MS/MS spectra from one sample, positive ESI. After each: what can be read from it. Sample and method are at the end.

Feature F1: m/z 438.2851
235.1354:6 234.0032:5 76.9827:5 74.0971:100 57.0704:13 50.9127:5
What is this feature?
Best ion formula, uncertain: C24H40NO6+. This scan alone may not settle the call. Estimated probability 0.77. RT = 8.7 min.
Peaks: 57.0704 = C4H9+ | 74.0971 = C4H12N+

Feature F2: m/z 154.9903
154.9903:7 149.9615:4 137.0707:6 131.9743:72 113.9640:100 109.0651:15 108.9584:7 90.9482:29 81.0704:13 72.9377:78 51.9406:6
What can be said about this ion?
Likely inorganic or metal-containing ion. Estimated probability 0.80. RT = 8.8 min

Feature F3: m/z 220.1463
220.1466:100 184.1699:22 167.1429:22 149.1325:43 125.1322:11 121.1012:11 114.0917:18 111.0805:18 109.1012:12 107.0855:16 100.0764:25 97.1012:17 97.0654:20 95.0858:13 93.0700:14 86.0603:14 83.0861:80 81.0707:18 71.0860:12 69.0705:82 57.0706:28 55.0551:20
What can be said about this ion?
Mass differences fit HCl to 184.1699. By mass alone: 149.1325 C11H17+, 121.1012 C9H13+, 114.0917 C6H12NO+, 111.0805 C7H11O+, 109.1012 C8H13+, 107.0855 C8H11+, 100.0764 C5H10NO+, 97.1012 C7H13+, 97.0654 C6H9O+, 95.0858 C7H11+, 93.0700 C7H9+, 86.0603 C4H8NO+, 83.0861 C6H11+, 71.0860 C5H11+, 69.0705 C5H9+. No confident formula. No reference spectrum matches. RT = 8.8 min

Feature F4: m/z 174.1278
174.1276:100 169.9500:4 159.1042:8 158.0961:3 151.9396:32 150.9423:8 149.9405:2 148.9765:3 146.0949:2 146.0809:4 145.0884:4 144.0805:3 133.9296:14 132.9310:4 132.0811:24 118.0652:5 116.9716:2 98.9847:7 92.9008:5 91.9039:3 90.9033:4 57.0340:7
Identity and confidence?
Composition C12H16N+; not identified further. RT = 8.8 min

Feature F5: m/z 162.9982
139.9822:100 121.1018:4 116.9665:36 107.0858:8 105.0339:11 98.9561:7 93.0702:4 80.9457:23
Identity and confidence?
Likely inorganic or metal-containing ion. Estimated probability 0.80. RT = 8.8 min

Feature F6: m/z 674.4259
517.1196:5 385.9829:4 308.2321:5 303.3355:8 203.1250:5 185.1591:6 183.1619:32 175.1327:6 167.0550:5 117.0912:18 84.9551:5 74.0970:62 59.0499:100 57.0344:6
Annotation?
By mass alone: 117.0912 C6H13O2+, 74.0970 C4H12N+. No confident formula. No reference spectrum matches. RT = 8.8 min

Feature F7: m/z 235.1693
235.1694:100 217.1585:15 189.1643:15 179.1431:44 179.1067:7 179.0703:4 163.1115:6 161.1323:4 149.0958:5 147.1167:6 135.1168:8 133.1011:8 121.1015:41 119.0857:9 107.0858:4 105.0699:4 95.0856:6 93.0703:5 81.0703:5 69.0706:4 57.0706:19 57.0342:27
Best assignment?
Ion C15H23O2+, likely [M+H]+ of C15H22O2; structure open. Estimated probability 0.88. RT = 8.9 min.
Peaks: 57.0342 = C3H5O+ | 57.0706 = C4H9+ | 69.0706 = C5H9+ | 81.0703 = C6H9+ | 93.0703 = C7H9+ | 95.0856 = C7H11+ | 105.0699 = C8H9+ | 107.0858 = C8H11+ | 119.0857 = C9H11+ | 121.1015 = C9H13+ | 133.1011 = C10H13+ | 135.1168 = C10H15+ | 147.1167 = C11H15+ (C4H8O2 lost) | 149.0958 = C10H13O+ (C5H10O lost) | 161.1323 = C12H17+ (C3H6O2 lost) | 163.1115 = C11H15O+ (C4H8O lost) | 179.1067 = C11H15O2+ (C4H8 lost) | 179.1431 = C12H19O+ (C3H4O lost) | 189.1643 = C14H21+ (CH2O2 lost) | 217.1585 = C15H21O+ (H2O lost) | 235.1694 = C15H23O2+ (precursor)

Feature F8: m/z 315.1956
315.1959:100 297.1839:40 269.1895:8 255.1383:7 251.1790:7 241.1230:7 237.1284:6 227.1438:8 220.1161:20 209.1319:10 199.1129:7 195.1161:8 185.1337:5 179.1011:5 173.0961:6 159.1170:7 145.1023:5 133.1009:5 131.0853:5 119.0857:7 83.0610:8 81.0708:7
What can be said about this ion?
Composition C20H27O3+; not identified further. RT = 8.9 min

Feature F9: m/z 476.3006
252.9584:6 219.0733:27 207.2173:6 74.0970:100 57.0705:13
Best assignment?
Best ion formula, uncertain: C27H42NO6+. Estimated probability 0.64. RT = 8.9 min.
Chance of each structure for C27H38O6 [M+NH4]+: prednisolone tebutate, CC(C)(C)CC(=O)OCC(=O)C1(O)CCC2C3CCC4=CC(=O)C=CC4(C)C3C(O)CC21C 0.10 | none of these 0.90
Peaks: 57.0705 = C4H9+ | 74.0970 = C4H12N+

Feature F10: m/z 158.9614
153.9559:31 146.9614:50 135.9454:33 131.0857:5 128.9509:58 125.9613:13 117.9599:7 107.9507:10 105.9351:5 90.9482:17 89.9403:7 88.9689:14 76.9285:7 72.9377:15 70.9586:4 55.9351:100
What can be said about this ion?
Likely inorganic or metal-containing ion. Estimated probability 0.80. RT = 8.9 min

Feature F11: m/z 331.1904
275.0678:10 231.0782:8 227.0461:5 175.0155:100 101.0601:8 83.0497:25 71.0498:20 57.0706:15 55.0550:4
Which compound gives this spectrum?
Best ion formula, uncertain: C20H27O4+. Much of the strong signal is not assigned to this ion. RT = 9.1 min

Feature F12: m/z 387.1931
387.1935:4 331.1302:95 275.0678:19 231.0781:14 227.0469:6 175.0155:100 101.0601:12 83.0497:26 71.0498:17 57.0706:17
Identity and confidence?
Best ion formula, uncertain: C21H27N2O5+. Estimated probability 0.75. RT = 9.1 min.
Peaks: 57.0706 = C4H9+ | 71.0498 = C4H7O+ | 83.0497 = C5H7O+ | 101.0601 = C5H9O2+ | 231.0781 = C12H11N2O3+ | 275.0678 = C13H11N2O5+ | 331.1302 = C17H19N2O5+ (C4H8 lost) | 387.1935 = C21H27N2O5+ (precursor)

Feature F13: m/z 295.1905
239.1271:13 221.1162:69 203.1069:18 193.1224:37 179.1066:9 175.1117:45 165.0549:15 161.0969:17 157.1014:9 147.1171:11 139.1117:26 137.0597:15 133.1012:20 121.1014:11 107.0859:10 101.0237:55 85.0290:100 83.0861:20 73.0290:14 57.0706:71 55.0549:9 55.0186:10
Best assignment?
Ion C17H27O4+, likely [M+H]+ of C17H26O4; structure open. Estimated probability 0.87. RT = 9.2 min.
Peaks: 55.0186 = C3H3O+ | 55.0549 = C4H7+ | 57.0706 = C4H9+ | 73.0290 = C3H5O2+ | 83.0861 = C6H11+ | 85.0290 = C4H5O2+ | 101.0237 = C4H5O3+ | 107.0859 = C8H11+ | 121.1014 = C9H13+ | 133.1012 = C10H13+ | 137.0597 = C8H9O2+ | 139.1117 = C9H15O+ | 147.1171 = C11H15+ | 157.1014 = C12H13+ | 161.0969 = C11H13O+ | 165.0549 = C9H9O3+ | 175.1117 = C12H15O+ | 179.1066 = C11H15O2+ | 193.1224 = C12H17O2+

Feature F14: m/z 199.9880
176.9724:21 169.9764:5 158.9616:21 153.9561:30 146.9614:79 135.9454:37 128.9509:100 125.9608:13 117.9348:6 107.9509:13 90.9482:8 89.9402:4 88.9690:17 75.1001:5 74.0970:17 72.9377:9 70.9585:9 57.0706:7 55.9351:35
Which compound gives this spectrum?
Likely inorganic or metal-containing ion. Estimated probability 0.80. RT = 9.2 min

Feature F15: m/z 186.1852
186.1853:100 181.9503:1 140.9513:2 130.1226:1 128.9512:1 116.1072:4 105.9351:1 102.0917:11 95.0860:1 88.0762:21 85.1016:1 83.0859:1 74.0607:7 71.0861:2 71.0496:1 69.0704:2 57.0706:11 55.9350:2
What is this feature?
[M+H]+ of C11H23NO; probably undecanamide, CCCCCCCCCCC(N)=O or a near isomer. Likely class: Fatty Acyls. Estimated probability 0.73. RT = 9.2 min.
Chance of each structure for C11H23NO [M+H]+: undecanamide, CCCCCCCCCCC(N)=O 0.73 | none of these 0.27
Peaks: 57.0706 = C4H9+ | 69.0704 = C5H9+ | 71.0496 = C4H7O+ | 71.0861 = C5H11+ | 74.0607 = C3H8NO+ | 83.0859 = C6H11+ | 85.1016 = C6H13+ | 88.0762 = C4H10NO+ (C7H14 lost) | 95.0860 = C7H11+ (C4H13NO lost) | 102.0917 = C5H12NO+ (C6H12 lost) | 116.1072 = C6H14NO+ (C5H10 lost) | 130.1226 = C7H16NO+ (C4H8 lost) | 186.1853 = C11H24NO+ (precursor)

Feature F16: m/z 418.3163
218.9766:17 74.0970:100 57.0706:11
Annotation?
Best ion formula, uncertain: C22H44NO6+. Estimated probability 0.77. RT = 9.2 min.
Chance of each structure for C22H43NO6 [M+H]+: CCCCCCCCCCCCCCCC(=O)NC1OC(CO)C(O)C(O)C1O 0.13 | none of these 0.87
Peaks: 57.0706 = C4H9+ | 74.0970 = C4H12N+

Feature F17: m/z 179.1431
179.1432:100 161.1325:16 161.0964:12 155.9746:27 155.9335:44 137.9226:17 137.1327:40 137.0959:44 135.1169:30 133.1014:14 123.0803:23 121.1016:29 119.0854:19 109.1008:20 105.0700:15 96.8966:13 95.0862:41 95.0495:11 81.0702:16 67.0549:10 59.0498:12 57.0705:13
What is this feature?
Ion C12H19O+, likely [M+H]+ of C12H18O; structure open. Estimated probability 0.73. RT = 9.3 min.
Peaks: 57.0705 = C4H9+ | 59.0498 = C3H7O+ | 67.0549 = C5H7+ | 81.0702 = C6H9+ (C6H10O lost) | 95.0495 = C6H7O+ (C6H12 lost) | 95.0862 = C7H11+ (C5H8O lost) | 105.0700 = C8H9+ (C4H10O lost) | 109.1008 = C8H13+ (C4H6O lost) | 119.0854 = C9H11+ (C3H8O lost) | 121.1016 = C9H13+ (C3H6O lost) | 123.0803 = C8H11O+ (C4H8 lost) | 133.1014 = C10H13+ (C2H6O lost) | 135.1169 = C10H15+ (C2H4O lost) | 137.0959 = C9H13O+ (C3H6 lost) | 137.1327 = C10H17+ (C2H2O lost) | 161.1325 = C12H17+ (H2O lost) | 179.1432 = C12H19O+ (precursor)

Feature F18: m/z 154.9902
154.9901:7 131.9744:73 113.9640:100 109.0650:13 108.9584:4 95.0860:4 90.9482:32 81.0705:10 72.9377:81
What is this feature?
Likely inorganic or metal-containing ion. Estimated probability 0.80. RT = 9.3 min

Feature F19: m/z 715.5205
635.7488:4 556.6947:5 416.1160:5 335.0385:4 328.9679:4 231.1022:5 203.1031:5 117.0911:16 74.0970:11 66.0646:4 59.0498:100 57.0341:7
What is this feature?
[M+H]+ of C36H74O13, probably PPG (12), CC(O)COC(C)COC(C)COC(C)COC(C)COC(C)COC(C)COC(C)COC(C)COC(C)COC(C)COC(C)CO. Likely class: Organooxygen compounds. Estimated probability 0.85. RT = 9.4 min.
Chance of each structure for C36H74O13 [M+H]+: PPG (12), CC(O)COC(C)COC(C)COC(C)COC(C)COC(C)COC(C)COC(C)COC(C)COC(C)COC(C)COC(C)CO 0.85 | none of these 0.15
Peaks: 57.0341 = C3H5O+ | 59.0498 = C3H7O+ | 117.0911 = C6H13O2+ | 231.1022 = C14H15O3+

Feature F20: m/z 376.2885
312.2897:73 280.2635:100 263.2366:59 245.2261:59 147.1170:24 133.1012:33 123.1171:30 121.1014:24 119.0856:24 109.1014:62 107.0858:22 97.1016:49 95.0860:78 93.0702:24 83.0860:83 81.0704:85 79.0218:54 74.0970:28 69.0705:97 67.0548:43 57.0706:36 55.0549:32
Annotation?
By mass alone: 147.1170 C11H15+, 133.1012 C10H13+, 123.1171 C9H15+, 121.1014 C9H13+, 119.0856 C9H11+, 109.1014 C8H13+, 107.0858 C8H11+, 97.1016 C7H13+, 95.0860 C7H11+, 93.0702 C7H9+, 83.0860 C6H11+, 81.0704 C6H9+, 74.0970 C4H12N+, 69.0705 C5H9+, 67.0548 C5H7+. No confident formula. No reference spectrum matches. RT = 9.4 min

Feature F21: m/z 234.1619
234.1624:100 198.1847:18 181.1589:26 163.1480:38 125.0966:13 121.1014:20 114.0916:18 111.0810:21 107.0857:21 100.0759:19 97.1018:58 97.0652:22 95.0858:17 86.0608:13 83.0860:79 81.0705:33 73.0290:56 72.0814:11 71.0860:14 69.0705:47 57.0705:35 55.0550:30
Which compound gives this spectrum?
Best ion formula, uncertain: C12H25ClNO+. Estimated probability 0.54. RT = 9.4 min.
Chance of each structure for C12H24ClNO [M+H]+: 12-chlorododecanamide, NC(=O)CCCCCCCCCCCCl 0.37 | none of these 0.63
Peaks: 55.0550 = C4H7+ | 57.0705 = C4H9+ | 69.0705 = C5H9+ | 71.0860 = C5H11+ | 72.0814 = C4H10N+ | 81.0705 = C6H9+ | 83.0860 = C6H11+ | 86.0608 = C4H8NO+ | 95.0858 = C7H11+ | 97.0652 = C6H9O+ | 97.1018 = C7H13+ | 100.0759 = C5H10NO+ | 107.0857 = C8H11+ | 111.0810 = C7H11O+ | 114.0916 = C6H12NO+ | 121.1014 = C9H13+ | 125.0966 = C8H13O+ | 234.1624 = C12H25ClNO+ (precursor)

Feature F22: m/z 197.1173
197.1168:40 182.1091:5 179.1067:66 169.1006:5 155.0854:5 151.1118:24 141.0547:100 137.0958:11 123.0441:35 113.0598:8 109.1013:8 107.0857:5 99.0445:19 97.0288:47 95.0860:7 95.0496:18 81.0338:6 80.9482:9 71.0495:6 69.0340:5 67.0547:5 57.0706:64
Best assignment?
Ion C11H17O3+, likely [M+H]+ of C11H16O3; structure open. Estimated probability 0.80. RT = 9.5 min.
Peaks: 57.0706 = C4H9+ | 67.0547 = C5H7+ | 69.0340 = C4H5O+ | 71.0495 = C4H7O+ | 81.0338 = C5H5O+ | 95.0496 = C6H7O+ | 95.0860 = C7H11+ | 97.0288 = C5H5O2+ | 99.0445 = C5H7O2+ (C6H10O lost) | 107.0857 = C8H11+ (C3H6O3 lost) | 109.1013 = C8H13+ (C3H4O3 lost) | 113.0598 = C6H9O2+ (C5H8O lost) | 123.0441 = C7H7O2+ (C4H10O lost) | 137.0958 = C9H13O+ (C2H4O2 lost) | 141.0547 = C7H9O3+ (C4H8 lost) | 151.1118 = C10H15O+ (CH2O2 lost) | 179.1067 = C11H15O2+ (H2O lost) | 197.1168 = C11H17O3+ (precursor)

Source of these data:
Source given for the study: environmental samples
Mass spectrometer: Q Exactive
Run details: setting: CTD cast seawater; material: seawater dissolved organic matter (PPL extract); method: LC-MS/MS positive mode, Q Exactive
Data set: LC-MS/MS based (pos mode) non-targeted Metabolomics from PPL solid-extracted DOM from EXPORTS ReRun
